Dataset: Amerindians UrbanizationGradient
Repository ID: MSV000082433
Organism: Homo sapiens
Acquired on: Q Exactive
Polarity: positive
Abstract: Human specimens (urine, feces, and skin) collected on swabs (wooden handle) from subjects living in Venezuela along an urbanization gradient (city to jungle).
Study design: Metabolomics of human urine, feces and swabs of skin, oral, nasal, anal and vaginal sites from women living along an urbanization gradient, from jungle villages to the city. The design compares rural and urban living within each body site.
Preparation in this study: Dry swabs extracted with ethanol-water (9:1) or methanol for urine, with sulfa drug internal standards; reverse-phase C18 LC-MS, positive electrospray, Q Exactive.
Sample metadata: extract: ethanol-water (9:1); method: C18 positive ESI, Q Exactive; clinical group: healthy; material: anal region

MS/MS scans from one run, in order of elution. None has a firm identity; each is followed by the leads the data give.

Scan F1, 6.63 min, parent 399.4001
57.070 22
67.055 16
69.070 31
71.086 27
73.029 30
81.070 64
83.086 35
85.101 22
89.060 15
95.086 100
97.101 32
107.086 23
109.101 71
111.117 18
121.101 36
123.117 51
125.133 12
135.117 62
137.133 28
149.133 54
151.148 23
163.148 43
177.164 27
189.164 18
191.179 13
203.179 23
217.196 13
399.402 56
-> Small ions: 163.148 C12H19+, 151.148 C11H19+, 149.133 C11H17+, 137.133 C10H17+, 135.117 C10H15+, 125.133 C9H17+, 123.117 C9H15+, 111.117 C8H15+, 109.101 C8H13+, 107.086 C8H11+, 97.101 C7H13+, 95.086 C7H11+, 89.060 C4H9O2+, 85.101 C6H13+, 83.086 C6H11+, 81.070 C6H9+, 73.029 C3H5O2+, 71.086 C5H11+, 69.070 C5H9+, 67.055 C5H7+, 57.070 C4H9+. Formula: undetermined. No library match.

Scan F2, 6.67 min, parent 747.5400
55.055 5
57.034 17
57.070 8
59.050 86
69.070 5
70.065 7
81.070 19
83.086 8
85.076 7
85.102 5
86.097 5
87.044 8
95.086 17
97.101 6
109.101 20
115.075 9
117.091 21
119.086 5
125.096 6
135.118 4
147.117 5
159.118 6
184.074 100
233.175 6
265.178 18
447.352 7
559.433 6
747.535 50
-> Small ions: 159.118 C12H15+, 147.117 C11H15+, 117.091 C6H13O2+, 109.101 C8H13+, 97.101 C7H13+, 95.086 C7H11+, 87.044 C4H7O2+, 86.097 C5H12N+, 85.076 C4H9N2+, 83.086 C6H11+, 81.070 C6H9+, 70.065 C4H8N+, 59.050 C3H7O+, 57.070 C4H9+, 57.034 C3H5O+. Formula: undetermined. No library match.

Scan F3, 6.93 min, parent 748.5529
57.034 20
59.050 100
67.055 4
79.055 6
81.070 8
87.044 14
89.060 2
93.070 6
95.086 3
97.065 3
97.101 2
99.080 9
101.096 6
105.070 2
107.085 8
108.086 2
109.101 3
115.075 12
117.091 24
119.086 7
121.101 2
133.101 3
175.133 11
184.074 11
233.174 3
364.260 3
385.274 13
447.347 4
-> Small ions: 119.086 C9H11+, 107.085 C8H11+, 93.070 C7H9+, 87.044 C4H7O2+, 81.070 C6H9+, 79.055 C6H7+, 59.050 C3H7O+, 57.034 C3H5O+. Ranked ion formulas (unconfirmed): C40H79NO9P+ (100% of fragment height); C40H78NO11+ (97% of fragment height); C47H74NO6+ (100% of fragment height). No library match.

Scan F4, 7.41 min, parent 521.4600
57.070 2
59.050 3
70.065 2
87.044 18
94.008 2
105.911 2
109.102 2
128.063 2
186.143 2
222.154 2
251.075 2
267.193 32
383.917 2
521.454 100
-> Small ions: 109.102 C8H13+, 87.044 C4H7O2+, 59.050 C3H7O+, 57.070 C4H9+. Formula: undetermined. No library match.

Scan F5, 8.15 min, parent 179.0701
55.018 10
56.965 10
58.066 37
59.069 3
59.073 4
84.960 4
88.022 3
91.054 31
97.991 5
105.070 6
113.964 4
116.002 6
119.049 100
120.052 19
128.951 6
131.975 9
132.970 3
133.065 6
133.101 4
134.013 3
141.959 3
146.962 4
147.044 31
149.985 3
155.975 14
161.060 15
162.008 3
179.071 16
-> Likely formula C10H10O3 ([M+H]+, ion C10H11O3+). Estimated probability 0.87.
Peaks:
  179.071 = C10H11O3+ precursor
  161.060 = C10H9O2+ (loss of H2O)
  147.044 = C9H7O2+ (loss of CH4O)
  133.065 = C9H9O+ (loss of CH2O2)
  119.049 = C8H7O+ (loss of C2H4O2)
  105.070 = C8H9+ (loss of C2H2O3)
  91.054 = C7H7+ (loss of C3H4O3)
  55.018 = C3H3O+
